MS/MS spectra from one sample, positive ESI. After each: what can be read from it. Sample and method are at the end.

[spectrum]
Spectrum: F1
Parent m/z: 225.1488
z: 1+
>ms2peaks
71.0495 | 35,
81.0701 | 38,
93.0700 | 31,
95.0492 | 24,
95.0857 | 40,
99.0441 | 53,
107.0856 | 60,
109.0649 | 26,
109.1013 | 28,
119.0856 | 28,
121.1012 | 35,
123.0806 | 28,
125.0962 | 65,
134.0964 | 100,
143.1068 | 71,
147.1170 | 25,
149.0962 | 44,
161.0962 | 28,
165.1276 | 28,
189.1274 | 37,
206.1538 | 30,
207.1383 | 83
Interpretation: C13H21O3+; most likely C13H20O3 as [M+H]+. No structure assigned. It comes off at 3.6 min.
Annotated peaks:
  71.0495: C4H7O+ (loss of C9H14O2)
  81.0701: C6H9+ (loss of C7H12O3)
  93.0700: C7H9+ (loss of C6H12O3)
  95.0492: C6H7O+ (loss of C7H14O2)
  95.0857: C7H11+ (loss of C6H10O3)
  99.0441: C5H7O2+ (loss of C8H14O)
  107.0856: C8H11+ (loss of C5H10O3)
  109.0649: C7H9O+ (loss of C6H12O2)
  109.1013: C8H13+ (loss of C5H8O3)
  119.0856: C9H11+ (loss of C4H10O3)
  143.1068: C8H15O2+ (loss of C5H6O)
  147.1170: C11H15+ (loss of C2H6O3)
  161.0962: C11H13O+ (loss of C2H8O2)
  165.1276: C11H17O+ (loss of C2H4O2)
  189.1274: C13H17O+ (loss of 2 H2O)
  207.1383: C13H19O2+ (loss of H2O)

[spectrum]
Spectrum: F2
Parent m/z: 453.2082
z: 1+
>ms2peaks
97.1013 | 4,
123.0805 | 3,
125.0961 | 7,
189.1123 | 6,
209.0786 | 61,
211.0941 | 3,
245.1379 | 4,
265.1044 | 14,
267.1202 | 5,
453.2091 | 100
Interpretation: C21H34NaO9+; most likely C21H34O9 as [M+Na]+. No structure assigned. It comes off at 3.7 min.
Annotated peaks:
  97.1013: C7H13+
  189.1123: C9H17O4+
  209.0786: C9H14NaO4+
  211.0941: C9H16NaO4+
  245.1379: C12H21O5+
  265.1044: C12H18NaO5+ (loss of C9H16O4)
  267.1202: C12H20NaO5+ (loss of C9H14O4)
  453.2091: C21H34NaO9+ precursor

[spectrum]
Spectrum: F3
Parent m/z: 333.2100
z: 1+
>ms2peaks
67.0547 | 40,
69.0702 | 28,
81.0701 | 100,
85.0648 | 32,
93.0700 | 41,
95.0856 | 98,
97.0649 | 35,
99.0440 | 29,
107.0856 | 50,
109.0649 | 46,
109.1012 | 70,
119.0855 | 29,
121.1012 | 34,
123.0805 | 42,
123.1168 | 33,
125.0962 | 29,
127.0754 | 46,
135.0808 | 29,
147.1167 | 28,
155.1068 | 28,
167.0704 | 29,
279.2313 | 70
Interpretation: Ranked ion formulas (unconfirmed): C17H33O4S+ 0.56. If right, neutral C17H32O4S, [M+H]+. If C17H33O4S+: main product ions: 167.0704 C9H11O3+, 155.1068 C9H15O2+, 147.1167 C11H15+, 127.0754 C7H11O2+, 123.1168 C9H15+, 119.0855 C9H11+, 109.1012 C8H13+, 109.0649 C7H9O+, 107.0856 C8H11+, 99.0440 C5H7O2+, 97.0649 C6H9O+, 95.0856 C7H11+, 93.0700 C7H9+, 85.0648 C5H9O+, 81.0701 C6H9+, 69.0702 C5H9+, 67.0547 C5H7+. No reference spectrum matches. It comes off at 3.7 min.

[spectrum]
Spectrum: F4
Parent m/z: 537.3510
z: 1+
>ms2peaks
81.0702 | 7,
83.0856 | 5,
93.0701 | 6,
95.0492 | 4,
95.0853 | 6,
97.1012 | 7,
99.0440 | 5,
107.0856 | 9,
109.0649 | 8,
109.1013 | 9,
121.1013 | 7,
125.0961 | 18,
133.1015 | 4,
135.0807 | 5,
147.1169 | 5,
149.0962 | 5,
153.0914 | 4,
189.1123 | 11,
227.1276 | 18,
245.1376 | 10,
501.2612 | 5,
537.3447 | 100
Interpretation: Fragments with one fitting formula: 147.1169 C11H15+, 109.1013 C8H13+, 109.0649 C7H9O+, 107.0856 C8H11+, 99.0440 C5H7O2+, 97.1012 C7H13+, 95.0853 C7H11+, 95.0492 C6H7O+, 93.0701 C7H9+, 83.0856 C6H11+, 81.0702 C6H9+. Formula: undetermined. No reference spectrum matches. It comes off at 3.7 min.

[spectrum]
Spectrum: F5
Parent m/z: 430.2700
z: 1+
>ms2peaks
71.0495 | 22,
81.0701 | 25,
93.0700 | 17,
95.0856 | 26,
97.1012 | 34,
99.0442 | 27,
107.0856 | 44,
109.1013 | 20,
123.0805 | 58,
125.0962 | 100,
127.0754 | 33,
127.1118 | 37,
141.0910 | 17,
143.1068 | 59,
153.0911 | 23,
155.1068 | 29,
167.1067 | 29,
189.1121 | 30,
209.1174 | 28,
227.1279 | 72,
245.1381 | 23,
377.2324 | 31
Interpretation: Tentative composition C24H36N3O4+. A better scan would help confirm this. It comes off at 3.7 min.
Annotated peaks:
  71.0495: C4H7O+
  81.0701: C6H9+
  93.0700: C7H9+
  95.0856: C7H11+
  97.1012: C7H13+
  99.0442: C5H7O2+
  107.0856: C8H11+
  109.1013: C8H13+
  127.0754: C7H11O2+
  127.1118: C8H15O+
  141.0910: C8H13O2+
  143.1068: C8H15O2+
  153.0911: C9H13O2+
  155.1068: C9H15O2+
  167.1067: C10H15O2+
  189.1121: C9H17O4+
  209.1174: C12H17O3+
  227.1279: C12H19O4+
  377.2324: C20H31N3O4+•

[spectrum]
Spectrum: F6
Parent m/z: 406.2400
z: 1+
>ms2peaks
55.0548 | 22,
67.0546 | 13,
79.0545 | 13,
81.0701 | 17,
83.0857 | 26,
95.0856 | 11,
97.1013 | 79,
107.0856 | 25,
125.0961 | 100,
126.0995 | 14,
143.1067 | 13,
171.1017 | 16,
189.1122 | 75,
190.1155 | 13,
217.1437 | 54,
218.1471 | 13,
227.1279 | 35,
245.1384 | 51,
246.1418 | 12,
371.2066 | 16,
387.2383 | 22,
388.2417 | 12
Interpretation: Fragments with one fitting formula: 171.1017 C9H15O3+, 143.1067 C8H15O2+, 107.0856 C8H11+, 97.1013 C7H13+, 95.0856 C7H11+, 83.0857 C6H11+, 81.0701 C6H9+, 79.0545 C6H7+, 67.0546 C5H7+, 55.0548 C4H7+. Formula: undetermined. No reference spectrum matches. It comes off at 3.7 min.

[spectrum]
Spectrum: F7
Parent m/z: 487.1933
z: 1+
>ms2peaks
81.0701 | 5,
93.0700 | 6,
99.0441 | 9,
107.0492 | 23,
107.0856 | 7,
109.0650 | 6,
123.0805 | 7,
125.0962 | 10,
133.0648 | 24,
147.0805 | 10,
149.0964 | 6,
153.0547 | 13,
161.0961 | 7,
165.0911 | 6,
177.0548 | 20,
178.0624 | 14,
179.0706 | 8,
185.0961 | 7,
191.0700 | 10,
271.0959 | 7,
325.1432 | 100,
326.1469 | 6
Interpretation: Tentative composition C24H32NaO9+. This ion alone may not settle the call. It comes off at 3.7 min.
Annotated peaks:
  81.0701: C6H9+
  93.0700: C7H9+
  99.0441: C5H7O2+
  107.0492: C7H7O+
  107.0856: C8H11+
  109.0650: C7H9O+
  133.0648: C9H9O+
  147.0805: C10H11O+
  153.0547: C8H9O3+
  161.0961: C11H13O+
  165.0911: C10H13O2+
  177.0548: C10H9O3+
  178.0624: C10H10O3+•
  179.0706: C10H11O3+
  185.0961: C13H13O+
  191.0700: C11H11O3+
  271.0959: C16H15O4+
  325.1432: C20H21O4+ (loss of C4H11NaO5)

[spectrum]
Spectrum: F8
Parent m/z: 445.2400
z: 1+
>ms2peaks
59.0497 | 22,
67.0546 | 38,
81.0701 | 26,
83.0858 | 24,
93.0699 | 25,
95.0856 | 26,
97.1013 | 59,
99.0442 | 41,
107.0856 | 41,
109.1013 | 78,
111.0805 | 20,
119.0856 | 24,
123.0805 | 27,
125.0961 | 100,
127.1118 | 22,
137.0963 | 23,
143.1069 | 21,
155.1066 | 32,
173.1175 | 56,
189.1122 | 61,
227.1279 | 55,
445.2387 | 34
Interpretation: Tentative composition C20H38NaO9+. This ion alone may not settle the call. It comes off at 3.7 min.
Annotated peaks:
  59.0497: C3H7O+
  67.0546: C5H7+
  81.0701: C6H9+
  83.0858: C6H11+
  93.0699: C7H9+
  95.0856: C7H11+
  97.1013: C7H13+
  99.0442: C5H7O2+
  107.0856: C8H11+
  109.1013: C8H13+
  111.0805: C7H11O+
  119.0856: C9H11+
  127.1118: C8H15O+
  137.0963: C9H13O+
  143.1069: C8H15O2+
  155.1066: C9H15O2+
  173.1175: C9H17O3+
  189.1122: C9H17O4+
  227.1279: C12H19O4+
  445.2387: C20H38NaO9+ precursor

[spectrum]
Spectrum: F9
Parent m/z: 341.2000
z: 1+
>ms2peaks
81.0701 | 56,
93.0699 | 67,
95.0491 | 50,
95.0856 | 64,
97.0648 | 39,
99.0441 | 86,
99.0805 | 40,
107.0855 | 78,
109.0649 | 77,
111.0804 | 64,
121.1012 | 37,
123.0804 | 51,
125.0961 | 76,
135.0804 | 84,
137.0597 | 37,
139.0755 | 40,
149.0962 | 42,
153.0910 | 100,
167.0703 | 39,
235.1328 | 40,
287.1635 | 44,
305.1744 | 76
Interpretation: Fragments with one fitting formula: 111.0804 C7H11O+, 109.0649 C7H9O+, 107.0855 C8H11+, 99.0805 C6H11O+, 99.0441 C5H7O2+, 97.0648 C6H9O+, 95.0856 C7H11+, 95.0491 C6H7O+, 93.0699 C7H9+, 81.0701 C6H9+. Formula: undetermined. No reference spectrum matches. It comes off at 3.6 min.

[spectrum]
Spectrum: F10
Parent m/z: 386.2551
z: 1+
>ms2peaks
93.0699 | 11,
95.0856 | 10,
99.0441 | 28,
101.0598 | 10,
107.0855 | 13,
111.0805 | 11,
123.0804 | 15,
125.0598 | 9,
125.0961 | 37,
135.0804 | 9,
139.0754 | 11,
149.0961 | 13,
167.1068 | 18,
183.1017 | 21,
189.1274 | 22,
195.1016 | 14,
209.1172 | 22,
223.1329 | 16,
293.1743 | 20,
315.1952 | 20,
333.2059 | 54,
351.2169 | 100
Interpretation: Tentative composition C20H36NO6+. It comes off at 3.7 min.
Annotated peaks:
  93.0699: C7H9+
  95.0856: C7H11+
  99.0441: C5H7O2+
  101.0598: C5H9O2+
  107.0855: C8H11+
  111.0805: C7H11O+
  125.0598: C7H9O2+
  139.0754: C8H11O2+
  167.1068: C10H15O2+
  183.1017: C10H15O3+
  189.1274: C13H17O+ (loss of C7H19NO5)
  195.1016: C11H15O3+ (loss of C9H21NO3)
  209.1172: C12H17O3+ (loss of C8H19NO3)
  223.1329: C13H19O3+ (loss of C7H17NO3)
  293.1743: C17H25O4+ (loss of C3H11NO2)
  315.1952: C20H27O3+ (loss of H9NO3)
  333.2059: C20H29O4+ (loss of 2 H2O + NH3)
  351.2169: C20H31O5+ (loss of H2O + NH3)

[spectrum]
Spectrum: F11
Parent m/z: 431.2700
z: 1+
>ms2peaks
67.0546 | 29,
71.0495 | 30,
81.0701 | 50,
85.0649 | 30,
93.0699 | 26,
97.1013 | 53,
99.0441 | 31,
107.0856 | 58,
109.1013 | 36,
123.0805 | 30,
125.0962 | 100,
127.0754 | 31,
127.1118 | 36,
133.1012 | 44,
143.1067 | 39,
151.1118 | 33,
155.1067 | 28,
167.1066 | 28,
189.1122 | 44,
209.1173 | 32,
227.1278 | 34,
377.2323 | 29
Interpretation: Fragments with one fitting formula: 155.1067 C9H15O2+, 151.1118 C10H15O+, 143.1067 C8H15O2+, 127.1118 C8H15O+, 127.0754 C7H11O2+, 109.1013 C8H13+, 107.0856 C8H11+, 99.0441 C5H7O2+, 97.1013 C7H13+, 93.0699 C7H9+, 85.0649 C5H9O+, 81.0701 C6H9+, 71.0495 C4H7O+, 67.0546 C5H7+. Formula: undetermined. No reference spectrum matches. It comes off at 3.7 min.

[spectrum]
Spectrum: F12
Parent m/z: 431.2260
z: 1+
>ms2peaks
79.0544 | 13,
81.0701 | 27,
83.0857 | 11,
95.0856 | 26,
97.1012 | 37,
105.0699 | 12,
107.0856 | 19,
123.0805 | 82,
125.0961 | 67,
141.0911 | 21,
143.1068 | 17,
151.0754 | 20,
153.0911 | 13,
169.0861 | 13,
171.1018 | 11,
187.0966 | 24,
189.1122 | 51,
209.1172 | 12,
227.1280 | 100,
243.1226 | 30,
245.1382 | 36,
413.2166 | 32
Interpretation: Tentative composition C21H35O9+. It comes off at 3.7 min.
Annotated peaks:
  79.0544: C6H7+
  81.0701: C6H9+
  83.0857: C6H11+
  95.0856: C7H11+
  97.1012: C7H13+
  105.0699: C8H9+
  107.0856: C8H11+
  141.0911: C8H13O2+
  143.1068: C8H15O2+
  151.0754: C9H11O2+
  153.0911: C9H13O2+
  169.0861: C9H13O3+
  171.1018: C9H15O3+
  187.0966: C9H15O4+
  189.1122: C9H17O4+
  209.1172: C12H17O3+
  227.1280: C12H19O4+
  243.1226: C12H19O5+ (loss of C9H16O4)
  245.1382: C12H21O5+ (loss of C9H14O4)
  413.2166: C21H33O8+ (loss of H2O)

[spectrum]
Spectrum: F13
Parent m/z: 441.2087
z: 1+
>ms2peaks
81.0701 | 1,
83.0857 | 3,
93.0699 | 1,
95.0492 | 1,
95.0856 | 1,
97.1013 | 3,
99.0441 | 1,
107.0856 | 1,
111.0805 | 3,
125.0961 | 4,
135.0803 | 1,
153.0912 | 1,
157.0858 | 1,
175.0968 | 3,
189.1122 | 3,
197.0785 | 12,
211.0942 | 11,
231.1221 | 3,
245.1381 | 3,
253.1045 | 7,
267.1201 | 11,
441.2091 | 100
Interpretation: Tentative composition C20H34NaO9+. It comes off at 3.7 min.
Annotated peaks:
  81.0701: C6H9+
  83.0857: C6H11+
  93.0699: C7H9+
  95.0492: C6H7O+
  95.0856: C7H11+
  97.1013: C7H13+
  99.0441: C5H7O2+
  107.0856: C8H11+
  111.0805: C7H11O+
  153.0912: C9H13O2+
  157.0858: C8H13O3+
  175.0968: C8H15O4+
  189.1122: C9H17O4+
  197.0785: C8H14NaO4+
  211.0942: C9H16NaO4+
  231.1221: C11H19O5+
  245.1381: C12H21O5+ (loss of C8H13NaO4)
  253.1045: C11H18NaO5+ (loss of C9H16O4)
  267.1201: C12H20NaO5+ (loss of C8H14O4)
  441.2091: C20H34NaO9+ precursor

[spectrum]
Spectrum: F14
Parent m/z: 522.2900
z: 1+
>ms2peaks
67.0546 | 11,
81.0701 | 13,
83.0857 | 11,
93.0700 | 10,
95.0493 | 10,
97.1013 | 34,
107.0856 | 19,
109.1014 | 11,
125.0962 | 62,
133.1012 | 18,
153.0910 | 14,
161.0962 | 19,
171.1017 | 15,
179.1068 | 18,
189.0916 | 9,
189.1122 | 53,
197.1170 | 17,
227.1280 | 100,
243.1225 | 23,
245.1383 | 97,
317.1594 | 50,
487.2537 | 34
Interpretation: Tentative composition C24H44NO11+. It comes off at 3.7 min.
Annotated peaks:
  67.0546: C5H7+
  81.0701: C6H9+
  83.0857: C6H11+
  93.0700: C7H9+
  95.0493: C6H7O+
  97.1013: C7H13+
  107.0856: C8H11+
  109.1014: C8H13+
  153.0910: C9H13O2+
  161.0962: C11H13O+
  171.1017: C9H15O3+
  179.1068: C11H15O2+
  189.0916: C12H13O2+
  189.1122: C9H17O4+
  197.1170: C11H17O3+
  227.1280: C12H19O4+
  243.1225: C12H19O5+
  245.1383: C12H21O5+
  317.1594: C15H25O7+
  487.2537: C24H39O10+ (loss of H2O + NH3)

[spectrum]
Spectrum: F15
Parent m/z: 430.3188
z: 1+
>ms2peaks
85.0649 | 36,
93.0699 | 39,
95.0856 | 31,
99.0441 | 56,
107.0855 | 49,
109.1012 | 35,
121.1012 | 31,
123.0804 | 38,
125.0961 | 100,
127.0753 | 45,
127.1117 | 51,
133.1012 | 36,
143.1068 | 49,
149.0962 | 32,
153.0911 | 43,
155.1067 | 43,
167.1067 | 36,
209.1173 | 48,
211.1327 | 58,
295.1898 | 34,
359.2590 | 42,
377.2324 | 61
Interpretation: C23H44NO6+; most likely C23H40O6 as [M+NH4]+. No structure assigned. It comes off at 3.6 min.
Annotated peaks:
  85.0649: C5H9O+
  93.0699: C7H9+
  95.0856: C7H11+
  99.0441: C5H7O2+
  107.0855: C8H11+
  109.1012: C8H13+
  127.0753: C7H11O2+
  127.1117: C8H15O+
  143.1068: C8H15O2+
  153.0911: C9H13O2+
  155.1067: C9H15O2+
  167.1067: C10H15O2+
  209.1173: C12H17O3+
  211.1327: C12H19O3+
  359.2590: C23H35O3+ (loss of H9NO3)

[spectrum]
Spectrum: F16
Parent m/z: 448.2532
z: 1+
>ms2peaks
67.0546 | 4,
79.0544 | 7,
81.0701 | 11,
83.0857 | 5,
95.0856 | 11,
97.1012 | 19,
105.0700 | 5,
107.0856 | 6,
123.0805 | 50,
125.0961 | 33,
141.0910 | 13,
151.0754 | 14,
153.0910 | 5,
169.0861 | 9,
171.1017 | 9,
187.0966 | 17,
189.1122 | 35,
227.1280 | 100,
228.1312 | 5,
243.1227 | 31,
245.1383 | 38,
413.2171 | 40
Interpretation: Tentative composition C21H38NO9+. It comes off at 3.7 min.
Annotated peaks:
  67.0546: C5H7+
  79.0544: C6H7+
  81.0701: C6H9+
  83.0857: C6H11+
  95.0856: C7H11+
  97.1012: C7H13+
  105.0700: C8H9+
  107.0856: C8H11+
  141.0910: C8H13O2+
  151.0754: C9H11O2+
  153.0910: C9H13O2+
  169.0861: C9H13O3+
  171.1017: C9H15O3+
  187.0966: C9H15O4+
  189.1122: C9H17O4+
  227.1280: C12H19O4+
  243.1227: C12H19O5+
  245.1383: C12H21O5+
  413.2171: C21H33O8+ (loss of H2O + NH3)

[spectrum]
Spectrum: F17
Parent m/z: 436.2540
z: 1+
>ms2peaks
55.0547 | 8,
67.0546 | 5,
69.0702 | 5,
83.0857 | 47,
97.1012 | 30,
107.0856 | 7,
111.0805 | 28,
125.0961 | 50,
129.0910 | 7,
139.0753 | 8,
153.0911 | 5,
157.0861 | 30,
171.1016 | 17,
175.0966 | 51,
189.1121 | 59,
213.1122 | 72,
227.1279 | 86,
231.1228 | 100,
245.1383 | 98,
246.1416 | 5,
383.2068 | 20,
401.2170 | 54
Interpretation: Tentative composition C20H38NO9+. It comes off at 3.7 min.
Annotated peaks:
  55.0547: C4H7+
  67.0546: C5H7+
  69.0702: C5H9+
  83.0857: C6H11+
  97.1012: C7H13+
  107.0856: C8H11+
  111.0805: C7H11O+
  129.0910: C7H13O2+
  139.0753: C8H11O2+
  153.0911: C9H13O2+
  157.0861: C8H13O3+
  171.1016: C9H15O3+
  175.0966: C8H15O4+
  189.1121: C9H17O4+
  213.1122: C11H17O4+
  227.1279: C12H19O4+
  231.1228: C11H19O5+
  245.1383: C12H21O5+ (loss of C8H17NO4)
  383.2068: C20H31O7+ (loss of 2 H2O + NH3)
  401.2170: C20H33O8+ (loss of H2O + NH3)

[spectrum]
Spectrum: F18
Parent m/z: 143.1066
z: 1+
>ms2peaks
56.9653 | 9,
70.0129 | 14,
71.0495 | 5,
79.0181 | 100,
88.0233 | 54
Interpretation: C8H15O2+; most likely C8H14O2 as [M+H]+. No structure assigned. Much of the strong signal is not assigned to this ion. It comes off at 3.7 min.

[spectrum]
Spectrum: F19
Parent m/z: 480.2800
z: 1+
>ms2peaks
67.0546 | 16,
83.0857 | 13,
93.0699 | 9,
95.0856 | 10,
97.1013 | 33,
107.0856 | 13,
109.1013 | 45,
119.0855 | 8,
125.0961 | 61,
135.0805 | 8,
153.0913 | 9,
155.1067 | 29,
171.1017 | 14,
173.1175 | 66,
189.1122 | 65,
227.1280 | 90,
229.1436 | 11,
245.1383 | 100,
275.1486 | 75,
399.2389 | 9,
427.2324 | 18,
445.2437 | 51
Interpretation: Tentative composition C22H42NO10+. It comes off at 3.7 min.
Annotated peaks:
  67.0546: C5H7+
  83.0857: C6H11+
  93.0699: C7H9+
  95.0856: C7H11+
  97.1013: C7H13+
  107.0856: C8H11+
  109.1013: C8H13+
  119.0855: C9H11+
  153.0913: C9H13O2+
  155.1067: C9H15O2+
  171.1017: C9H15O3+
  173.1175: C9H17O3+
  189.1122: C9H17O4+
  227.1280: C12H19O4+
  229.1436: C12H21O4+
  245.1383: C12H21O5+
  275.1486: C13H23O6+
  399.2389: C21H35O7+ (loss of CH7NO3)
  427.2324: C22H35O8+ (loss of 2 H2O + NH3)
  445.2437: C22H37O9+ (loss of H2O + NH3)

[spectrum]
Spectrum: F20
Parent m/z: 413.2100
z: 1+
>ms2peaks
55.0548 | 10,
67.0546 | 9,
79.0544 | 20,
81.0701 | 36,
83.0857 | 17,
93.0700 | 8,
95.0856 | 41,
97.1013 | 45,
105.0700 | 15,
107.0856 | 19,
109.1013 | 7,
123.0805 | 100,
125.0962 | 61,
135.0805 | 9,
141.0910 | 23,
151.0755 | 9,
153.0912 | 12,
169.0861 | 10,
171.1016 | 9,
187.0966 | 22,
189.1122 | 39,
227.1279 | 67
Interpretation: Fragments with one fitting formula: 141.0910 C8H13O2+, 109.1013 C8H13+, 107.0856 C8H11+, 105.0700 C8H9+, 97.1013 C7H13+, 95.0856 C7H11+, 93.0700 C7H9+, 83.0857 C6H11+, 81.0701 C6H9+, 79.0544 C6H7+, 67.0546 C5H7+, 55.0548 C4H7+. Formula: undetermined. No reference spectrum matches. It comes off at 3.7 min.

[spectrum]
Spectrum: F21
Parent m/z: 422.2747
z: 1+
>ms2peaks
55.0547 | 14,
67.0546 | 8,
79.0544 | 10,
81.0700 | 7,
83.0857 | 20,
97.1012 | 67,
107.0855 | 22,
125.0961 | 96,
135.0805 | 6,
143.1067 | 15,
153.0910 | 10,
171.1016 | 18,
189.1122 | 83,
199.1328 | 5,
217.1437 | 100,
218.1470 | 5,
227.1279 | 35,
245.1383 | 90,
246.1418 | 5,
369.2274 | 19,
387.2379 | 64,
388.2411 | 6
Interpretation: Tentative composition C20H40NO8+. It comes off at 3.8 min.
Annotated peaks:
  55.0547: C4H7+
  67.0546: C5H7+
  79.0544: C6H7+
  81.0700: C6H9+
  83.0857: C6H11+
  97.1012: C7H13+
  107.0855: C8H11+
  143.1067: C8H15O2+
  153.0910: C9H13O2+
  171.1016: C9H15O3+
  189.1122: C9H17O4+
  199.1328: C11H19O3+
  217.1437: C11H21O4+
  227.1279: C12H19O4+ (loss of C8H21NO4)
  245.1383: C12H21O5+ (loss of C8H19NO3)
  369.2274: C20H33O6+ (loss of 2 H2O + NH3)
  387.2379: C20H35O7+ (loss of H2O + NH3)

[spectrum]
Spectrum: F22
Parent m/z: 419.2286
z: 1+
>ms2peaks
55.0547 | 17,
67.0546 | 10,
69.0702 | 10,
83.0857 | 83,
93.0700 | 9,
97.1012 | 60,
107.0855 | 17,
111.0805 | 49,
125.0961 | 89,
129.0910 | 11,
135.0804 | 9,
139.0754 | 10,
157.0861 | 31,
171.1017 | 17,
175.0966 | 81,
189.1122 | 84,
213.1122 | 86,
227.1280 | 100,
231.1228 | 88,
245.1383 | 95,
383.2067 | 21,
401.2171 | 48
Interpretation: Tentative composition C20H35O9+. It comes off at 3.7 min.
Annotated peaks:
  55.0547: C4H7+
  67.0546: C5H7+
  69.0702: C5H9+
  83.0857: C6H11+
  93.0700: C7H9+
  97.1012: C7H13+
  107.0855: C8H11+
  111.0805: C7H11O+
  129.0910: C7H13O2+
  139.0754: C8H11O2+
  157.0861: C8H13O3+
  171.1017: C9H15O3+
  175.0966: C8H15O4+
  189.1122: C9H17O4+
  213.1122: C11H17O4+
  227.1280: C12H19O4+ (loss of C8H16O5)
  231.1228: C11H19O5+ (loss of C9H16O4)
  245.1383: C12H21O5+ (loss of C8H14O4)
  383.2067: C20H31O7+ (loss of 2 H2O)
  401.2171: C20H33O8+ (loss of H2O)

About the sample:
Species: Homo sapiens
MS platform: Q Exactive
Material: arm skin
Extract: ethanol-water (9:1)
Method: C18 positive ESI, Q Exactive
Clinical group: healthy
Dataset: Amerindians UrbanizationGradient
Keywords: feces, urine, skin, urban
